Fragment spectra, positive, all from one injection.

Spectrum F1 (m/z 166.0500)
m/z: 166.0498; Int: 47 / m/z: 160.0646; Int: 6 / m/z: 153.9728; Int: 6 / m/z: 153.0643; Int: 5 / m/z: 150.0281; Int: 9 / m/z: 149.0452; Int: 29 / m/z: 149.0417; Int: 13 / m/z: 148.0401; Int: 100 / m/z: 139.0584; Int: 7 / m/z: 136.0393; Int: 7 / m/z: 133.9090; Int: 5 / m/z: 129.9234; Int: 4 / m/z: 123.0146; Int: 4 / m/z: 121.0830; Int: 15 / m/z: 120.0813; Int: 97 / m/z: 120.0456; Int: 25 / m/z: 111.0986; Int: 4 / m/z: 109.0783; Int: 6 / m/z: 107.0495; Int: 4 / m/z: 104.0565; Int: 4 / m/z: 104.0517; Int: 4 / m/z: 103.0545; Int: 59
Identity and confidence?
Composition C8H8NO3+; not identified further. RT = 1.5 min Collision energy 15.

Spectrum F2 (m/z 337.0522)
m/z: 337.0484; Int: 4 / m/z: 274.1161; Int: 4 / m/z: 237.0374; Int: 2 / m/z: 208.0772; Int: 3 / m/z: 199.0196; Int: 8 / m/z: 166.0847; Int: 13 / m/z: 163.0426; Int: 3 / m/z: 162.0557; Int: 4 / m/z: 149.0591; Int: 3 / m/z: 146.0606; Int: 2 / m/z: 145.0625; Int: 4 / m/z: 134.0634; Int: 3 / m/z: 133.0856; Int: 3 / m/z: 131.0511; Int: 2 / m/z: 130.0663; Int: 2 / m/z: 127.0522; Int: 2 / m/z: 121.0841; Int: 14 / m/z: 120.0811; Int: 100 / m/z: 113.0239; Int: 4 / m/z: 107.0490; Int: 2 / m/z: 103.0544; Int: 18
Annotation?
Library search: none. Formula: undetermined. Low-mass fragments fit 120.0811 C8H10N+, 103.0544 C8H7+. RT = 2.0 min Collision energy 15.

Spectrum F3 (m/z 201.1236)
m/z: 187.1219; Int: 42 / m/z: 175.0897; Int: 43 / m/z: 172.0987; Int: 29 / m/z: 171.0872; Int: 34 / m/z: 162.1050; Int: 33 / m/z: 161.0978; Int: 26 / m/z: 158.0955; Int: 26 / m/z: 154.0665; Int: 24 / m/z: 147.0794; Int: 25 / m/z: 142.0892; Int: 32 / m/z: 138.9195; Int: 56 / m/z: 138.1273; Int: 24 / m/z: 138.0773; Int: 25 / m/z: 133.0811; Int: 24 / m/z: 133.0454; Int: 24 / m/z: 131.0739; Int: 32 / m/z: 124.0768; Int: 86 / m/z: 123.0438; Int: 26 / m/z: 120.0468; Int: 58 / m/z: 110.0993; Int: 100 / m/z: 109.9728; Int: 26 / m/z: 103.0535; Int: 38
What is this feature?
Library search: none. Formula: undetermined. Low-mass fragments fit 124.0768 C7H10NO+. RT = 1.9 min Collision energy 15.

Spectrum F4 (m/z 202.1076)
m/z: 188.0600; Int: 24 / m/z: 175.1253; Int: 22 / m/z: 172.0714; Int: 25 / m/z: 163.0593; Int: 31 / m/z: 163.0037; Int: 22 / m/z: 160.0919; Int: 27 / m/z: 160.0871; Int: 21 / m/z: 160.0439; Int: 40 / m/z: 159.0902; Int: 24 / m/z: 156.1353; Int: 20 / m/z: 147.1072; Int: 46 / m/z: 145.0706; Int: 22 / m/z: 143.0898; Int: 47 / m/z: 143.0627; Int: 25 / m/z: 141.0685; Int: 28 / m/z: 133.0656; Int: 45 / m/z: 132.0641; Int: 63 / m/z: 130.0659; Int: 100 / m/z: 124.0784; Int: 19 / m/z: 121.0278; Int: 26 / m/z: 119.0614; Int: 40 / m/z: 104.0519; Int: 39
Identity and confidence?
Composition C9H16NO4+; not identified further. This ion alone may not settle the call. Some main peaks are unassigned, so the spectrum may be mixed. RT = 1.8 min Collision energy 15.

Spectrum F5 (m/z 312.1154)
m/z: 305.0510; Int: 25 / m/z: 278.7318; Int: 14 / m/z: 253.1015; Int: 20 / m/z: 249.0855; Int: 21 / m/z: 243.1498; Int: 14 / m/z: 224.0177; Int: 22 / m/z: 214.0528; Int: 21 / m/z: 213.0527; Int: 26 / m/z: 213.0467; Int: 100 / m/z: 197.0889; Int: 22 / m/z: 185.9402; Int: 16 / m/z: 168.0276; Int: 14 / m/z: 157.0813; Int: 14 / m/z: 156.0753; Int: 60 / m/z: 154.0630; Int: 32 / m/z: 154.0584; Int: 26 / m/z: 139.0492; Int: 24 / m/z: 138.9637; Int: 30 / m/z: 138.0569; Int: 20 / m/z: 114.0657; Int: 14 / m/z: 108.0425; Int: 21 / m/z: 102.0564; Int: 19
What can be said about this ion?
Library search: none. Formula: undetermined. Low-mass fragments fit 102.0564 C4H8NO2+. RT = 0.9 min Collision energy 15.

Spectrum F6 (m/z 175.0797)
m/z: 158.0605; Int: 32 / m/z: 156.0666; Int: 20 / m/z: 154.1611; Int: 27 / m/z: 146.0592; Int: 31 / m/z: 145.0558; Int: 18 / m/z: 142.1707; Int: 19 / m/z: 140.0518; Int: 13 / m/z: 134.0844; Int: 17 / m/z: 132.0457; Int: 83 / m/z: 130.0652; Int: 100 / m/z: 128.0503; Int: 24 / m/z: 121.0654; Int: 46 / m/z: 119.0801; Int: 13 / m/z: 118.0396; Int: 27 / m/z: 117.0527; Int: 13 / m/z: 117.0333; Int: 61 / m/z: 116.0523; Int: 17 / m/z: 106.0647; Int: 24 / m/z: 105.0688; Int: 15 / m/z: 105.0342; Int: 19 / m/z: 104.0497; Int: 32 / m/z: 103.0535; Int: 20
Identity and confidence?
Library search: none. Formula: undetermined. RT = 2.2 min Collision energy 15.

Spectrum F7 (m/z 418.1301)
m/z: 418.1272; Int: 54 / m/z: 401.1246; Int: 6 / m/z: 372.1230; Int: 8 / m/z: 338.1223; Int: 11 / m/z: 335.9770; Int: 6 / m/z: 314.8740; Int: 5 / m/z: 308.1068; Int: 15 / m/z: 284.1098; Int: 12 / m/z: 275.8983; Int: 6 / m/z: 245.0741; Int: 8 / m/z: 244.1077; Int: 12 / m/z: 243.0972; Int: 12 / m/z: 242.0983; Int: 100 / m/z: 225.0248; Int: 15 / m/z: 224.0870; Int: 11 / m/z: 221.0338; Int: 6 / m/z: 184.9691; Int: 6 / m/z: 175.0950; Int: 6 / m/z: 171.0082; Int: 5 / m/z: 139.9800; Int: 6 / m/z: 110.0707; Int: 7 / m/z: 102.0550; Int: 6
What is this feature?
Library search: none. Candidate ion formulas, none certain: C12H24N3O13+ (score 0.10, explains 89%). Losses from the precursor: C6H8O6 to 242.0983. Low-mass fragments fit 102.0550 C4H8NO2+. RT = 0.9 min Collision energy 15.

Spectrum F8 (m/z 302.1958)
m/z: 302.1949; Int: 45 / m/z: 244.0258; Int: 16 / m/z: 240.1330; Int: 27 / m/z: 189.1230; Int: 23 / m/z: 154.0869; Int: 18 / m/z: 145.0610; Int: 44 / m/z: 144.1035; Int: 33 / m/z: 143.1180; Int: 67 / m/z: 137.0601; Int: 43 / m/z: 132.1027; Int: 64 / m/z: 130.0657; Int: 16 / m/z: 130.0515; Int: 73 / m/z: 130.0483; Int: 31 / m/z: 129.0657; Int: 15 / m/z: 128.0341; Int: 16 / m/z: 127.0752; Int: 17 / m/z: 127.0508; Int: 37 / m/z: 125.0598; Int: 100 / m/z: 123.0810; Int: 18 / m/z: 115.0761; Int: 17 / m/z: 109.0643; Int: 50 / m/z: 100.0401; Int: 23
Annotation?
Ion formula probably C15H28NO5+. A better scan would help confirm this. Confidence 0.69. RT = 1.9 min Collision energy 15.

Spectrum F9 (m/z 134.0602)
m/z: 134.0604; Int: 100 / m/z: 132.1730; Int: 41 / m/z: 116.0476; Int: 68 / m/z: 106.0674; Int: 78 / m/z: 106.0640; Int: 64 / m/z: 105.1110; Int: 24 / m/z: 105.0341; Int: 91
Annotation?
[M+H]+ of C8H7NO; best candidate, uncertain: 2-Oxindole, O=C1Cc2ccccc2N1. RT = 2.3 min Collision energy 15.

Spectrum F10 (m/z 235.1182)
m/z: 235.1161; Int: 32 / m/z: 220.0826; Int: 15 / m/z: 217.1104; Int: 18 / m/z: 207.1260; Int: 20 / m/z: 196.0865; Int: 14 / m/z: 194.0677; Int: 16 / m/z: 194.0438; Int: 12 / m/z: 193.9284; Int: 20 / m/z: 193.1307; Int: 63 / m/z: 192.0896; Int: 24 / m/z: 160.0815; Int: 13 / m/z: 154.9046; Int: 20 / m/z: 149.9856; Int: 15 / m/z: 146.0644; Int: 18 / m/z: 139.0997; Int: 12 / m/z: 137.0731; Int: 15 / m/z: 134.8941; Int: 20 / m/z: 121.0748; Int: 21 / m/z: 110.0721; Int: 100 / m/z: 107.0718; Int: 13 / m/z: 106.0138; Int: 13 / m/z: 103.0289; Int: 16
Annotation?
Composition C11H15N4O2+; not identified further. A better scan would help confirm this. RT = 1.1 min Collision energy 15.

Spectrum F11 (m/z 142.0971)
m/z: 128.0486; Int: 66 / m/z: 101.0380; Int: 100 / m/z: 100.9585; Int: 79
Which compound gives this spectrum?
Ion formula probably C6H12N3O+. Some main peaks are unassigned, so the spectrum may be mixed. RT = 1.3 min Collision energy 15.

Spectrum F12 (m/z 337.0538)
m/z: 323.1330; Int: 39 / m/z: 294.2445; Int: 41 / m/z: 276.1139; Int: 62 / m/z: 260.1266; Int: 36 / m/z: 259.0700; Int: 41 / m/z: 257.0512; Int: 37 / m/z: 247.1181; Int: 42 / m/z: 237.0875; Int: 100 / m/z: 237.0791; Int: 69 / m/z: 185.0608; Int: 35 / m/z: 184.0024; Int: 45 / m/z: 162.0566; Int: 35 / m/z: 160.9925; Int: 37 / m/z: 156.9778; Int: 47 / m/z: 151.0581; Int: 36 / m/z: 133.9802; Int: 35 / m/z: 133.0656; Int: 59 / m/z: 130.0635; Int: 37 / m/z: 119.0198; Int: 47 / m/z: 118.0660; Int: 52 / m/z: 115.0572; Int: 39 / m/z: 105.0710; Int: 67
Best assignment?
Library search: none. Formula: undetermined. Low-mass fragments fit 118.0660 C8H8N+, 105.0710 C8H9+. RT = 2.5 min Collision energy 15.

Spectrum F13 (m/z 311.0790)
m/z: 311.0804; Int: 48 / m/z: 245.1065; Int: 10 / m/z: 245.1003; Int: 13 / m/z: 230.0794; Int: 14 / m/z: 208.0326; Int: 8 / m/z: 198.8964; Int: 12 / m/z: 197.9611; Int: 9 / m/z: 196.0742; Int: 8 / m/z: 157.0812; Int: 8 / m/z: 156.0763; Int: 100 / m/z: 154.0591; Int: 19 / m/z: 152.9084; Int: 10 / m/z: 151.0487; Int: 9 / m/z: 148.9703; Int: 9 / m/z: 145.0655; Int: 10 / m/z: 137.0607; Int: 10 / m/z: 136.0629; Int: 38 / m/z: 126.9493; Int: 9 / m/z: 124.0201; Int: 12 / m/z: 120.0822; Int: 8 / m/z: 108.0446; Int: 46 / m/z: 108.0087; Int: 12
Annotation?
[M+H]+ of C12H14N4O4S; best candidate, uncertain: Sulfadimethoxine, COc1cc(NS(=O)(=O)c2ccc(N)cc2)nc(OC)n1. Class: Benzene and substituted derivatives. Confidence 0.61. RT = 1.4 min Collision energy 15.
Possible structures for C12H14N4O4S [M+H]+ (probability): Sulfadimethoxine, COc1cc(NS(=O)(=O)c2ccc(N)cc2)nc(OC)n1 (61%) | Sulfadoxine, COc1ncnc(NS(=O)(=O)c2ccc(N)cc2)c1OC (11%) | sulphamoprine, COc1cc(OC)nc(NS(=O)(=O)c2ccc(N)cc2)n1 (5%) | not listed (23%)

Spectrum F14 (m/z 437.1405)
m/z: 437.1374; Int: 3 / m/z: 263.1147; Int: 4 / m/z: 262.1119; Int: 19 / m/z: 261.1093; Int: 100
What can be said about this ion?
Composition C19H26NaO10+; not identified further. A better scan would help confirm this. Confidence 0.94. RT = 2.4 min Collision energy 15.

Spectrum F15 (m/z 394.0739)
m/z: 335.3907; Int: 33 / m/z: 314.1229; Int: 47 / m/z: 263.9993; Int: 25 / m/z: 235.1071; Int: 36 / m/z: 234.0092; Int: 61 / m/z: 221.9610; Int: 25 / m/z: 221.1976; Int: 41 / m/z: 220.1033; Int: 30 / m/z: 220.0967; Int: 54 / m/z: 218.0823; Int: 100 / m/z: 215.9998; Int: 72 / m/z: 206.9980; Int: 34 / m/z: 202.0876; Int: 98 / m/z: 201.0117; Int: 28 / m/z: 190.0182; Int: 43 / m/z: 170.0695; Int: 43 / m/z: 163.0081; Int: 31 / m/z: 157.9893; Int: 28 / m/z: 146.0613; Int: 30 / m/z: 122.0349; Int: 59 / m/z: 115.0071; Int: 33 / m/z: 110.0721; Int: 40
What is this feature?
Likely formula C15H17NO10 ([M+Na]+, ion C15H17NNaO10+). A better scan would help confirm this. Confidence 0.92. RT = 1.9 min Collision energy 15.
Possible structures for C15H17NO10 [M+Na]+ (probability): O=C(O)CNC(=O)c1ccccc1OC1OC(C(=O)O)C(O)C(O)C1O (18%) | salicyluric beta-glucuronide, O=C(CNC(=O)c1ccccc1O)OC1OC(C(=O)O)C(O)C(O)C1O (3%) | not listed (79%)

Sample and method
MS platform: Waters SYNAPT G2-S
